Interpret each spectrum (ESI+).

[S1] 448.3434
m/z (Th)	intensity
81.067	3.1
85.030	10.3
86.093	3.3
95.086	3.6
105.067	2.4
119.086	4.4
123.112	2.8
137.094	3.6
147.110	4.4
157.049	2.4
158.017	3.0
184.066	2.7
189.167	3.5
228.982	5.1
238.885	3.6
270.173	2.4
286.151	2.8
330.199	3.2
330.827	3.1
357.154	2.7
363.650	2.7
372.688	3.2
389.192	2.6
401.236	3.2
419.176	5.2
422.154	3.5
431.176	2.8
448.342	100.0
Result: Best ion formula, uncertain: C27H46NO4+. This scan alone may not settle the call. RT = 4.6 min

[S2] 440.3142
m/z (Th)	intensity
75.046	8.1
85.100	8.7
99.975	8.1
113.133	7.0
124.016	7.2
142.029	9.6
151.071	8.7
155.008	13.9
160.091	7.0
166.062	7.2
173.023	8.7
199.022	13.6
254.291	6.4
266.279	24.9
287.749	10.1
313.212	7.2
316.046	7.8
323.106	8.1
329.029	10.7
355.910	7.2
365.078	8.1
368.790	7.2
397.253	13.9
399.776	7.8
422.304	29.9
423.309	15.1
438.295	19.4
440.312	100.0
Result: Best ion formula, uncertain: C28H42NO3+. RT = 4.6 min

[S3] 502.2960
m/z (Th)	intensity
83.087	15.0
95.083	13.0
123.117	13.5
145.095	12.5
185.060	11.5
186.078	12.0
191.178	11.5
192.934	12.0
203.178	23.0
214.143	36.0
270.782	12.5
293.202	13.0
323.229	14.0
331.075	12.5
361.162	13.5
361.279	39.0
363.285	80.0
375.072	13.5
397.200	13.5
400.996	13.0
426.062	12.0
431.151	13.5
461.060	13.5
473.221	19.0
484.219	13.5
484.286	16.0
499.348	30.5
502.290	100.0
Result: Neutral losses: H2O to 484.286. Small ions: 123.117 C9H15+. No confident formula. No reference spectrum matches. RT = 4.3 min

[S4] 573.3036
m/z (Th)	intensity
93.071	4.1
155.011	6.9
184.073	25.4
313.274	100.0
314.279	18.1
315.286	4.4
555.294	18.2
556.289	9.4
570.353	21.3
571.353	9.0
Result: Probably LPI 16:0, C25H49O12P, as [M+H]+. (p = 0.88). RT = 4.4 min.
Peak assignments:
  555.294 = C25H48O11P+ (loss of H2O)
  315.286 = C19H39O3+
  313.274 = C19H37O3+
  184.073 = C9H12O4+•
  93.071 = C7H9+

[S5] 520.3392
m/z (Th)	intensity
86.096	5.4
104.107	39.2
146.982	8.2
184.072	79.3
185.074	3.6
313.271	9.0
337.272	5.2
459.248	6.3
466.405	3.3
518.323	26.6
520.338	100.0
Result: Ion C26H51NO7P+, likely [M+H]+ of C26H50NO7P; structure open. Class: Glycerophospholipids. (p = 0.78). RT = 4.3 min.
Peak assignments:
  520.338 = C26H51NO7P+ (precursor)
  337.272 = C21H37O3+
  313.271 = C19H37O3+
  184.072 = C5H15NO4P+
  104.107 = C5H14NO+
  86.096 = C5H12N+

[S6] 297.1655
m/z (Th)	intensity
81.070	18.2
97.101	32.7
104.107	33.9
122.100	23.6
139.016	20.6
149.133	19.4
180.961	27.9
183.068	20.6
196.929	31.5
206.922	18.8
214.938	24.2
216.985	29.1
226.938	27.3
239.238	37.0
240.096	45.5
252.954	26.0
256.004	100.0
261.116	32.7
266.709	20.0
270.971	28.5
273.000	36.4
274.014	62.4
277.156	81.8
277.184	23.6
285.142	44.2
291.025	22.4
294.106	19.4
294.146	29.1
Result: Small ions: 104.107 C5H14NO+, 97.101 C7H13+, 81.070 C6H9+. Often a marker: 104.107 (choline); isomers are possible. No confident formula. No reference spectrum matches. RT = 4.4 min

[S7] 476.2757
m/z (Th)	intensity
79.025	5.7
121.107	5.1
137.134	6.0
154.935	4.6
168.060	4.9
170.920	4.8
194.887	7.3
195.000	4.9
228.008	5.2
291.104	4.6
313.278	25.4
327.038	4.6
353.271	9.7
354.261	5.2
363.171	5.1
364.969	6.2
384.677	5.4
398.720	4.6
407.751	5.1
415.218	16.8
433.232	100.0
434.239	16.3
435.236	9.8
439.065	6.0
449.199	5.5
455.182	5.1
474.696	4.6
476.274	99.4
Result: Probably LPE 16:0, C21H44NO7P, as [M+Na]+. (p = 0.74). RT = 4.4 min.
Peak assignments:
  476.274 = C21H44NNaO7P+ (precursor)
  433.232 = C19H39NaO7P+ (loss of C2H5N)
  415.218 = C19H37NaO6P+ (loss of C2H7NO)

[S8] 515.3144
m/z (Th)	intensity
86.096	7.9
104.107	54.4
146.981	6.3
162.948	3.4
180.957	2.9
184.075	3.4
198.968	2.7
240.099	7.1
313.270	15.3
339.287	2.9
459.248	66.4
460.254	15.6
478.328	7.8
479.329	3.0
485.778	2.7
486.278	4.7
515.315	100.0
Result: Neutral losses: C4H8 to 459.248. Small ions: 104.107 C5H14NO+, 86.096 C5H12N+. Often a marker: 104.107 (choline); isomers are possible. No confident formula. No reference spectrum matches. RT = 4.5 min

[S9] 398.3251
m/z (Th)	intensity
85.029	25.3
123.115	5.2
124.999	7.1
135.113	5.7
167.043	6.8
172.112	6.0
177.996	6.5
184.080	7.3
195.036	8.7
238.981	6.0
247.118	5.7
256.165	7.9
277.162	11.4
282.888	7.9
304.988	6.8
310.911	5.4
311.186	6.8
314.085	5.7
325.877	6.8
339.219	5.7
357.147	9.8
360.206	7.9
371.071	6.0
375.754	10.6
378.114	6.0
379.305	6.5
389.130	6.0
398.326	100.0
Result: Best ion formula, uncertain: C23H44NO4+. RT = 4.3 min

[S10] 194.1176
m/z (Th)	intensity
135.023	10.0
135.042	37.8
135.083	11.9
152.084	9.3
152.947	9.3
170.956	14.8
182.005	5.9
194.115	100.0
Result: Best ion formula, uncertain: C11H16NO2+. RT = 4.7 min

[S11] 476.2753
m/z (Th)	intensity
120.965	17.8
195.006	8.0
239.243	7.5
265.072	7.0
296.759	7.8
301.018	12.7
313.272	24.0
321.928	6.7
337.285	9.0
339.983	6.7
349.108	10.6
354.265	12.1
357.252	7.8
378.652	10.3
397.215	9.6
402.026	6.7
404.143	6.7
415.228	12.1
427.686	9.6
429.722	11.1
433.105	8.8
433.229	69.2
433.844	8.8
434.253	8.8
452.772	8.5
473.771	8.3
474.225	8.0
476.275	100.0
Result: Probably LPE 16:0, C21H44NO7P, as [M+Na]+. RT = 4.4 min

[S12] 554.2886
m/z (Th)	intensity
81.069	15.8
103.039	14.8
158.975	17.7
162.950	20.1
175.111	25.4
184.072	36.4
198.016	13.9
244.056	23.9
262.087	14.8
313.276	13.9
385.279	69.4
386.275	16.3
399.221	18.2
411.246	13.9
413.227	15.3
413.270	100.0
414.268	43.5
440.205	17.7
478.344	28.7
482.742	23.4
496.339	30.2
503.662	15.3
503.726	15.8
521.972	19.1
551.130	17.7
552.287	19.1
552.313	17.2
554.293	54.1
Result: Neutral losses: C2H8NO4P to 413.270. Small ions: 103.039 C4H7O3+. No confident formula. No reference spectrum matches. RT = 4.5 min

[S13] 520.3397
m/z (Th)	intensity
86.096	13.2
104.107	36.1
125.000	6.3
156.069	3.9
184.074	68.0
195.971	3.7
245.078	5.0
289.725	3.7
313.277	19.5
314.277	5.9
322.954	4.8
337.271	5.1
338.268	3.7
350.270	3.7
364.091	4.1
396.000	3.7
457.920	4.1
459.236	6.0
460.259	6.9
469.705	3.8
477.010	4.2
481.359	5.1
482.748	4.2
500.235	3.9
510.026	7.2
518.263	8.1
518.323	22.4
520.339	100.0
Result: A weak lead: LPC 18:2, C26H50NO7P, [M+H]+. (p = 0.65). RT = 4.4 min.
Peak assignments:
  520.339 = C26H51NO7P+ (precursor)
  460.259 = C23H41O7P+•
  350.270 = C21H36NO3+
  338.268 = C20H36NO3+
  337.271 = C21H37O3+
  125.000 = C2H6O4P+
  104.107 = C5H14NO+
  86.096 = C5H12N+

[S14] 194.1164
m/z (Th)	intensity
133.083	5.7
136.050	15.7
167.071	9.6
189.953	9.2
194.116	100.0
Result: Best ion formula, uncertain: C11H16NO2+. This scan alone may not settle the call. RT = 4.4 min

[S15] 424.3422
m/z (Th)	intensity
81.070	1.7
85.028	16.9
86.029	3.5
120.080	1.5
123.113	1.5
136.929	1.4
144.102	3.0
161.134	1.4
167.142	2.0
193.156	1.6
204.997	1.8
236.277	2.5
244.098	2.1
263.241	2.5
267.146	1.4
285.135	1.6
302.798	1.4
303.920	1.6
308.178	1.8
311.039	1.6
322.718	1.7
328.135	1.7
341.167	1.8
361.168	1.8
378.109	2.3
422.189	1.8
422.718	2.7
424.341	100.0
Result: Best ion formula, uncertain: C25H46NO4+. RT = 4.5 min

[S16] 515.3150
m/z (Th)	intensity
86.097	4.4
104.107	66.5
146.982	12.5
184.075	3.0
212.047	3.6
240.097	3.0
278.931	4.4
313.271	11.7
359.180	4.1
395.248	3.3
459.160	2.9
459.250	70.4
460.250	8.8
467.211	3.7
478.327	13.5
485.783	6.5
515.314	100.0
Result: Neutral losses: C4H8 to 459.250. Small ions: 104.107 C5H14NO+, 86.097 C5H12N+. Often a marker: 104.107 (choline); isomers are possible. No confident formula. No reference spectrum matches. RT = 4.5 min

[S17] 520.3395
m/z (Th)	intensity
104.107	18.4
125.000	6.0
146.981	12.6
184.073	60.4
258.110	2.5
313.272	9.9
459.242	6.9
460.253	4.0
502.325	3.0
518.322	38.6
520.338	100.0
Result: A weak lead: LPC 18:2, C26H50NO7P, [M+H]+. (p = 0.53). RT = 4.3 min.
Peak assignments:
  520.338 = C26H51NO7P+ (precursor)
  502.325 = C26H49NO6P+ (loss of H2O)
  313.272 = C19H37O3+
  184.073 = C5H15NO4P+
  125.000 = C2H6O4P+
  104.107 = C5H14NO+

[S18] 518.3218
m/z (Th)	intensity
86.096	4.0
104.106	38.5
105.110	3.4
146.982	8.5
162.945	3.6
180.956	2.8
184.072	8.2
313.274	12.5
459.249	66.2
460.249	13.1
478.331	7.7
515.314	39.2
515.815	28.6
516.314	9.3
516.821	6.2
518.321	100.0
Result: Probably LPC 16:0, C24H50NO7P, as [M+Na]+. (p = 0.89). RT = 4.4 min.
Peak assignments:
  518.321 = C24H50NNaO7P+ (precursor)
  459.249 = C21H41NaO7P+ (loss of C3H9N)
  313.274 = C19H37O3+
  146.982 = C2H5NaO4P+
  104.106 = C5H14NO+
  86.096 = C5H12N+

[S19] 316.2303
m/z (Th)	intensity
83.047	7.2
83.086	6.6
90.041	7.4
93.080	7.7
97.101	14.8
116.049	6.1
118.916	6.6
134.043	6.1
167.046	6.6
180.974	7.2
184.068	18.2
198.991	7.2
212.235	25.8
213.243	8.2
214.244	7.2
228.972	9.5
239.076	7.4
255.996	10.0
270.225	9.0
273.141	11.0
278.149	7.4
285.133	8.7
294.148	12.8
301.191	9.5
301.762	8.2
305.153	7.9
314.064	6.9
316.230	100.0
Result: Neutral losses: CH2O2 to 270.225. Small ions: 116.049 C8H6N+, 97.101 C7H13+, 83.086 C6H11+. No confident formula. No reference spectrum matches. RT = 4.6 min

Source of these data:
Source: Mus musculus
Acquired on: Bruker impact HD (Q-TOF)
Study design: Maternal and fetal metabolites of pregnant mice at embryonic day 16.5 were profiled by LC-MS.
Time: embryonic day 16.5
Data set: Maternal and fetal metabolites GF/SPF E16.5 (mouse)
Repository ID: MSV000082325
